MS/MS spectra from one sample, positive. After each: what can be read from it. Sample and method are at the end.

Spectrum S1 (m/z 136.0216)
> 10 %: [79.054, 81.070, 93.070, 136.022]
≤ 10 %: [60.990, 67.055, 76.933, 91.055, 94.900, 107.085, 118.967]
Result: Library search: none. No formula scored well. Losses from the precursor: C2H5NO2 to 60.990. Elutes at 7.5 min.

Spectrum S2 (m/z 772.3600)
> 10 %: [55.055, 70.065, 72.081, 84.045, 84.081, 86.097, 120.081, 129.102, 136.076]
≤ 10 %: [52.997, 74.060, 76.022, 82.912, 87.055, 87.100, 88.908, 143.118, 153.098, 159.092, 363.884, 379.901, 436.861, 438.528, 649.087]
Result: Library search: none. No formula scored well. Low-mass fragments fit 159.092 C10H11N2+, 143.118 C7H15N2O+, 136.076 C8H10NO+, 129.102 C6H13N2O+, 120.081 C8H10N+, 87.055 C3H7N2O+, 86.097 C5H12N+, 84.081 C5H10N+, 84.045 C4H6NO+, 74.060 C3H8NO+, 72.081 C4H10N+, 70.065 C4H8N+, 55.055 C4H7+. Commonly read as 136.076 (tyrosine immonium), 120.081 (phenylalanine immonium), 86.097 (leucine or isoleucine immonium), though other structures fit. Elutes at 4.6 min.

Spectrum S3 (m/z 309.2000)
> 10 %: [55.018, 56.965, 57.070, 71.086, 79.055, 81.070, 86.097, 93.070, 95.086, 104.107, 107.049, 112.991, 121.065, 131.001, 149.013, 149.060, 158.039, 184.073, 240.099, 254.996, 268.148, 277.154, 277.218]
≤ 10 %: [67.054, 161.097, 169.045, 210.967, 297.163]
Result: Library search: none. No formula scored well. Low-mass fragments fit 121.065 C8H9O+, 107.049 C7H7O+, 104.107 C5H14NO+, 95.086 C7H11+, 93.070 C7H9+, 86.097 C5H12N+, 81.070 C6H9+, 79.055 C6H7+, 71.086 C5H11+, 67.054 C5H7+, 57.070 C4H9+, 55.018 C3H3O+. Commonly read as 104.107 (choline), though other structures fit. Elutes at 6.3 min.

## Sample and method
Source: Mus musculus
Acquired on: Q Exactive
Preparation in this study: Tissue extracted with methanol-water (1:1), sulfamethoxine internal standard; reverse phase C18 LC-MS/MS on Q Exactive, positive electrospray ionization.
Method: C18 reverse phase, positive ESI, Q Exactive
Sex: female
Extract: methanol-water (1:1)
Material: vagina
Project: ABX 3D Mouse Plates 17-21
